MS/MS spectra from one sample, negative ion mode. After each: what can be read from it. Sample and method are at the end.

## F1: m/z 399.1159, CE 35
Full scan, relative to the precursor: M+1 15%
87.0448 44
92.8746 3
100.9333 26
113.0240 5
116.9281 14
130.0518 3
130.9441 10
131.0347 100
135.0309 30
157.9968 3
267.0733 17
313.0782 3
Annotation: Neutral losses: C5H8O4 to 267.0733. Candidate ion formulas, none certain: C15H19N4O9-, score 0.84. The first would be C15H20N4O9 as [M-H]-. If C15H19N4O9-: peaks explained: 267.0733 C10H11N4O5-, 135.0309 C5H3N4O-, 131.0347 C5H7O4-, 113.0240 C5H5O3-, 87.0448 C4H7O2-. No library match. tR 240 s.

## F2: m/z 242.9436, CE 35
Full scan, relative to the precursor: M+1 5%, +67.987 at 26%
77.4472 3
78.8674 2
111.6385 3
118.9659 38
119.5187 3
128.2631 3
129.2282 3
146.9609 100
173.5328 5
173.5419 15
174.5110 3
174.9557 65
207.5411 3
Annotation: Reads as inorganic or metal-containing ion. This scan alone may not settle the call. Confidence 0.78. tR 240 s.

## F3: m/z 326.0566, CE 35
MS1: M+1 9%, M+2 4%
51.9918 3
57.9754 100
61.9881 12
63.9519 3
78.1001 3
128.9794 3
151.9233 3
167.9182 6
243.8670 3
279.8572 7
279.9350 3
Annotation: Reads as inorganic or metal-containing ion. This scan alone may not settle the call. Confidence 0.78. tR 240 s.

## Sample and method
Sample origin: Homo sapiens
MS platform: Thermo Fusion Tribrid Orbitrap
Sample: material: colon biopsy; treatment: before FMT-AID; clinical group: ulcerative colitis; sample source: Biopsy; factor: Pre-FMT; chromatography: Reversed phase; ACQUITY UPLC CSH C18 (100 x 1 mm, 1.7 um)
Project: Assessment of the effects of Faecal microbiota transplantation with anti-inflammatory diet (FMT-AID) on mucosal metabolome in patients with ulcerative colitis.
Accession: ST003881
